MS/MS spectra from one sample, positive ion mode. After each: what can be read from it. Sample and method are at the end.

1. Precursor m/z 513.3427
strong (>30%): 161.060 [C10H9O2+] 163.075 [C10H11O2+] 179.070 [C10H11O3+] 181.049 [C9H9O4+] 207.065 [C11H11O4+] 209.081 225.076 [C11H13O5+] 235.060 [C12H11O5+] 253.071 [C12H13O6+]
medium (5-30%): 133.064 [C9H9O+] 135.043 [C8H7O2+] 135.080 [C9H11O+] 153.054 [C8H9O3+] 164.078 181.086 [C10H13O3+] 182.052 189.055 [C11H9O3+] 191.070 [C11H11O3+] 208.068 236.065 254.075 263.127 [C15H19O4+]
Ion C28H49O8+, likely [M+H]+ of C28H48O8; structure open. (p = 0.86). Eluted at 6.4 min.

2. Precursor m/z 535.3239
strong (>30%): 535.323 [C28H48NaO8+ (precursor)]
medium (5-30%): 97.065 [C6H9O+] 99.044 [C5H7O2+] 122.096 123.042 123.080 137.059 [C8H9O2+] 137.096 [C9H13O+] 139.076 [C8H11O2+] 181.084 193.083 [C9H14NaO3+] 235.129 [C12H20NaO3+] 237.110 255.121 277.105 279.116 295.114 [C13H20NaO6+] 309.169 323.147 479.265 532.386 533.390
Tentative composition C28H48NaO8+. A better scan would help confirm this. (p = 0.76). Eluted at 6.4 min.

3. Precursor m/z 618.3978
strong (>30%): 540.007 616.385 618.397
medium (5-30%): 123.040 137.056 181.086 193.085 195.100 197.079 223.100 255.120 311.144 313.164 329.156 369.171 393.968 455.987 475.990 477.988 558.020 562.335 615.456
Precursor loses C4H8 to 562.335. Eluted at 6.4 min.

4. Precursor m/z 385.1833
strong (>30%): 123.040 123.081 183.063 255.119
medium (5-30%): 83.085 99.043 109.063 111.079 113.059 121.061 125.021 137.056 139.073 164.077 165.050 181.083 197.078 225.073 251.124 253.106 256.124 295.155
Tentative composition C19H29O8+. A better scan would help confirm this. Much of the strong signal is not assigned to this ion. Eluted at 6.5 min.

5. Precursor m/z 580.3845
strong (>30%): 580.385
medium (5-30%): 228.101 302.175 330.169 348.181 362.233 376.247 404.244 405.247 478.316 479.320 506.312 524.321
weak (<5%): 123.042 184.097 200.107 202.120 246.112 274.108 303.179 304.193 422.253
Precursor loses C4H8 to 524.321. Formula candidates: C32H54NO8+ (96% of fragment height). If C32H54NO8+: peaks explained: 524.321 C28H46NO8+, 506.312 C28H44NO7+, 478.316 C27H44NO6+, 422.253 C23H36NO6+, 404.244 C23H34NO5+, 376.247 C22H34NO4+, 362.233 C21H32NO4+, 348.181 C19H26NO5+, 302.175 C18H24NO3+, 274.108 C15H16NO4+, 246.112 C14H16NO3+, 228.101 C14H14NO2+, 202.120 C13H16NO+, 200.107 C13H14NO+, 184.097 C9H14NO3+. Eluted at 6.5 min.

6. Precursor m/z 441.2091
strong (>30%): 109.100 121.063 [C6H10NaO+] 123.041 123.080 123.116 [C9H15+] 137.058 179.067 [C8H12NaO3+] 179.104 [C9H16NaO2+] 181.081 183.062 [C7H12NaO4+] 193.084 [C9H14NaO3+] 195.099 [C9H16NaO3+] 197.077 [C8H14NaO4+] 209.078 235.131 237.110 [C11H18NaO4+] 251.088 [C11H16NaO5+] 311.146
medium (5-30%): 153.055 [C8H9O3+] 237.148 [C14H21O3+] 251.123 [C12H20NaO4+] 255.116
Ion C20H34NaO9+, likely [M+Na]+ of C20H34O9; structure open. A better scan would help confirm this. (p = 0.79). Eluted at 6.6 min.

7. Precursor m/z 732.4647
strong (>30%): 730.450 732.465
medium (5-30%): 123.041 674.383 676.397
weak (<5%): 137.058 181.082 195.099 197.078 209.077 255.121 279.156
Formula candidates: C39H67NNaO10+ (93% of fragment height). Eluted at 6.7 min.

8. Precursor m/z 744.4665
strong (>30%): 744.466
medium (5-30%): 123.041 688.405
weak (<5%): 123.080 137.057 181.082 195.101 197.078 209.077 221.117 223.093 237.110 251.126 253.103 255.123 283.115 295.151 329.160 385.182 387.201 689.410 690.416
Precursor loses C4H8 to 688.405. Formula candidates: C40H67NNaO10+ (100% of fragment height). Eluted at 6.7 min.

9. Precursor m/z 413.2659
strong (>30%): 123.040 209.080 301.142 [C16H22NaO4+] 413.268 [C24H38NaO4+ (precursor)]
medium (5-30%): 97.065 [C6H9O+] 121.061 [C6H10NaO+] 121.100 123.080 135.080 [C9H11O+] 137.057 [C6H10NaO2+] 137.096 [C9H13O+] 139.074 171.008 179.069 179.108 189.015 [C8H6NaO4+] 197.082 [C10H13O4+] 207.102 [C12H15O3+] 223.096 [C12H15O4+] 251.093 255.122 267.118
Tentative composition C24H38NaO4+. (p = 0.84). Eluted at 6.8 min.
Candidates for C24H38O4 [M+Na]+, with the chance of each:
Diisooctyl phthalate, CC(C)CCCCCOC(=O)c1ccccc1C(=O)OCCCCCC(C)C 0.16
Dioctyl Phthalate, CCCCCCCCOC(=O)c1ccccc1C(=O)OCCCCCCCC 0.07
CCCCCCC(C)OC(=O)c1ccccc1C(=O)OC(C)CCCCCC 0.05
bis(2-methylheptyl) benzene-1,2-dicarboxylate, CCCCCC(C)COC(=O)c1ccccc1C(=O)OCC(C)CCCCC 0.03
something else 0.69

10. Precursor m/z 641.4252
strong (>30%): 215.071 [C13H11O3+] 233.080 [C13H13O4+] 289.144 [C17H21O4+] 317.139 [C18H21O5+]
medium (5-30%): 123.040 137.057 181.083 183.062 187.075 [C12H11O2+] 197.079 [C10H13O4+] 205.085 [C12H13O3+] 207.099 209.079 243.066 [C14H11O4+] 261.076 [C14H13O5+] 261.148 [C16H21O3+] 290.148 295.152 [C16H23O5+] 325.164 [C17H25O6+] 329.157 [C16H25O7+] 363.220 391.212
Tentative composition C35H61O10+. Another ion of the same compound would help confirm this. (p = 0.73). Eluted at 6.8 min.

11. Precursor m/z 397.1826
strong (>30%): 97.065 [C6H9O+] 109.100 [C8H13+] 123.041 123.080 163.071 181.084 193.085 209.078 223.092 [C10H16NaO4+] 237.108 [C11H18NaO4+] 267.120 395.189 397.185 [C18H30NaO8+ (precursor)]
medium (5-30%): 137.054 151.149 153.052 [C6H10NaO3+] 179.067 [C8H12NaO3+] 179.102 [C9H16NaO2+] 191.066 205.083 [C10H14NaO3+] 337.163 [C16H26NaO6+ (C2H4O2 lost)] 365.159
Ion C18H30NaO8+, likely [M+Na]+ of C18H30O8; structure open. A better scan would help confirm this. (p = 0.84). Eluted at 6.9 min.

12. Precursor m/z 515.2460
strong (>30%): 123.040 123.081 137.057 138.063 181.084 183.063 193.083 [C7H9N6O+] 195.098 197.078 [C6H9N6O2+] 209.079 237.110 251.127 255.119 513.412
medium (5-30%): 121.063 177.089 [C7H9N6+] 179.067 [C6H7N6O+] 235.132 [C14H19O3+] 267.120 295.150 347.180 513.257
Tentative composition C21H35N6O9+. The call may need more than this one scan. (p = 0.72). Eluted at 7.0 min.

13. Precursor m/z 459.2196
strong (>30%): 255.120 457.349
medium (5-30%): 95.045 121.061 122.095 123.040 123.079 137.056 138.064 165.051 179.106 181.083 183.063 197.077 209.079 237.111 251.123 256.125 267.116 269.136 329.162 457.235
Reads as magnesium adduct ion (MgC16H38N3O8Cl+). (p = 0.85). Eluted at 7.1 min.

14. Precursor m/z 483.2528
strong (>30%): 122.097 123.041 123.080 137.057 [C6H10NaO2+] 181.082 [C8H14NaO3+] 223.092 [C10H16NaO4+] 235.132 237.109 [C11H18NaO4+] 251.126 255.120 277.141 [C14H22NaO4+] 295.153 483.256 [C23H40NaO9+ (precursor)]
medium (5-30%): 121.060 139.074 [C6H12NaO2+] 179.067 [C8H12NaO3+] 193.082 [C9H14NaO3+] 195.098 [C9H16NaO3+] 197.078 [C8H14NaO4+] 209.077 221.116 267.120
Tentative composition C23H40NaO9+. A better scan would help confirm this. (p = 0.66). Eluted at 7.1 min.

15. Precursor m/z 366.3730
strong (>30%): 284.295 [C18H38NO+ (C6H10 lost)]
medium (5-30%): 285.298 366.373 [C24H48NO+ (precursor)]
[M+H]+ of C24H47NO; probably N-cyclohexyloctadecanamide, CCCCCCCCCCCCCCCCCC(=O)NC1CCCCC1 or a near isomer. (p = 0.78). Eluted at 7.1 min.
Candidates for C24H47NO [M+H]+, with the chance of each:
N-cyclohexyloctadecanamide, CCCCCCCCCCCCCCCCCC(=O)NC1CCCCC1 0.78
something else 0.22

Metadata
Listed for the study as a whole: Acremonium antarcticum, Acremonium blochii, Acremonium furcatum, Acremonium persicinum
Instrument: impact HD
Preparation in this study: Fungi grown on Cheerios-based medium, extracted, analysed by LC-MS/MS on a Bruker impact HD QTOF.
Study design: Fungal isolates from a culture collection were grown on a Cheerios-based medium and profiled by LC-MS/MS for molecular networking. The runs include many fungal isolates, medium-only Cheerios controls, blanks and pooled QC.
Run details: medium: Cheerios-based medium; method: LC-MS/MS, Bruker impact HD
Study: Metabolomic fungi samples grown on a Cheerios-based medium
